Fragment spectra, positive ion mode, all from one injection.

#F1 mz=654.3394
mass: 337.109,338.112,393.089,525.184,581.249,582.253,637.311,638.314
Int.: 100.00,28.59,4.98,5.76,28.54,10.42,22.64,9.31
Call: Precursor loses NH3 to 637.311. Tentative formulas, best first: C35H48N3O9+ (92% of fragment height). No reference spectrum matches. RT = 499 s

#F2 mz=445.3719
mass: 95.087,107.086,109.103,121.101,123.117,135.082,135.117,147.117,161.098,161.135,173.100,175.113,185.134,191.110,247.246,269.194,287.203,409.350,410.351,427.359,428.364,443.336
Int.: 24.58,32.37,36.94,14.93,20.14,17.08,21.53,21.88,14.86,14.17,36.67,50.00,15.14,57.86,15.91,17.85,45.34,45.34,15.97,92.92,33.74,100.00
annotation: C7H11+,C8H11+,C8H13+,C9H13+,C9H15+,C9H11O+,C10H15+,C11H15+,C11H13O+,C12H17+,-,C12H15O+,C14H17+,-,-,-,C19H27O2+ (loss of C10H22O),C29H45O+ (loss of 2 H2O),-,C29H47O2+ (loss of H2O),-,-
Call: Ion C29H49O3+, likely [M+H]+ of C29H48O3; structure open. This scan alone may not settle the call. RT = 500 s

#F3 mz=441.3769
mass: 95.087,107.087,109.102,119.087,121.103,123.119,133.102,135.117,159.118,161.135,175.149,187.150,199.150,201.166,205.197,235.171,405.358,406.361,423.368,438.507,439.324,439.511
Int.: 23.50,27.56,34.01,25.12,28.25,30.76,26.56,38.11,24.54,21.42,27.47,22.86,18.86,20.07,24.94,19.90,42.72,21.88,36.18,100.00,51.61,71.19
annotation: C7H11+,C8H11+,C8H13+,C9H11+,C9H13+,C9H15+,C10H13+,C10H15+,C12H15+,-,C13H19+,C14H19+,C15H19+,C15H21+,C15H25+,C15H23O2+,-,-,C30H47O+ (loss of H2O),-,-,-
Call: Composition C30H49O2+; not identified further. This scan alone may not settle the call. RT = 502 s.
Possible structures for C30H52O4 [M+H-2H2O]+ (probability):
- Protopanaxatriol, CC(C)=CCCC(C)(O)C1CCC2(C)C1C(O)CC1C3(C)CCC(O)C(C)(C)C3C(O)CC12C, p=30%
- other, p=70%

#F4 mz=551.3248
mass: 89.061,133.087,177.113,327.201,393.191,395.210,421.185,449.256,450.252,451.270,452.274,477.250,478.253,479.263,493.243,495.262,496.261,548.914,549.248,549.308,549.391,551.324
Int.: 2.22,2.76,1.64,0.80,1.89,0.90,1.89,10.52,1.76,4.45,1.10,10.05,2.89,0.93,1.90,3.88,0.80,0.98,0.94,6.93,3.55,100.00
annotation: -,-,-,-,C25H26FO3+ (loss of C8H18N2O),-,C26H26FO4+ (loss of C7H18N2),-,-,C29H36FO3+ (loss of C4H8N2O),-,C30H34FO4+ (loss of C3H10N2),-,C30H36FO4+ (loss of C3H8N2),-,C29H36FN2O4+ (loss of C4H8),-,-,-,-,-,precursor
Call: Ion C33H44FN2O4+, likely [M+H]+ of C33H43FN2O4; structure open. This scan alone may not settle the call. RT = 506 s.
Possible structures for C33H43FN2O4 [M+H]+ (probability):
- Cc1nc2c(cc(C3CCC(C)(C)CC3)n2C)c(-c2cc(F)c3c(c2C)CCCO3)c1C(OC(C)(C)C)C(=O)O, p=27%
- other, p=73%

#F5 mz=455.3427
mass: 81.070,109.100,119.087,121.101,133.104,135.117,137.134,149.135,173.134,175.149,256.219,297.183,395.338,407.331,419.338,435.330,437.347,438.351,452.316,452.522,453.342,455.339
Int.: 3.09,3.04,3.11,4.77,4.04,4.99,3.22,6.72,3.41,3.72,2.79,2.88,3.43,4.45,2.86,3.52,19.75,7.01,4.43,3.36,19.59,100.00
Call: Small ions: 137.134 C10H17+. No confident formula. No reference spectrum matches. RT = 507 s

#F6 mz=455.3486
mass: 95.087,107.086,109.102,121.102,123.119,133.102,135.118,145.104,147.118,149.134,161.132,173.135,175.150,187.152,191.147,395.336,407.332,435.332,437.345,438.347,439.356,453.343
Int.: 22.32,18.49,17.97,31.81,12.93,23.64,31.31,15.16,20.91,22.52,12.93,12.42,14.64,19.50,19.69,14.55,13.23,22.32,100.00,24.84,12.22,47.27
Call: Small ions: 149.134 C11H17+, 135.118 C10H15+, 121.102 C9H13+, 109.102 C8H13+, 95.087 C7H11+. No confident formula. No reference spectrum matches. RT = 509 s

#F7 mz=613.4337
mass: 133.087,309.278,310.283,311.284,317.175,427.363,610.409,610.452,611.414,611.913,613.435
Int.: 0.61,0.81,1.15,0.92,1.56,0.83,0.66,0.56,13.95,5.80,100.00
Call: Ion formula probably C32H62NaO9+. This ion alone may not settle the call. RT = 511 s

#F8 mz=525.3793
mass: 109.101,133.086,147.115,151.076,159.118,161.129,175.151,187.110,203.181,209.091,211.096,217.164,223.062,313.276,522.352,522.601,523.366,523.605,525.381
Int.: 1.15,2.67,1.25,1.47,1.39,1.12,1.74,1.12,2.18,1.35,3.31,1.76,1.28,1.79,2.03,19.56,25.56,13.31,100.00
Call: Ion formula probably C28H54NaO7+. This scan alone may not settle the call. RT = 515 s

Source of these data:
Organism or sample type: Homo sapiens
Acquired on: maXis
Preparation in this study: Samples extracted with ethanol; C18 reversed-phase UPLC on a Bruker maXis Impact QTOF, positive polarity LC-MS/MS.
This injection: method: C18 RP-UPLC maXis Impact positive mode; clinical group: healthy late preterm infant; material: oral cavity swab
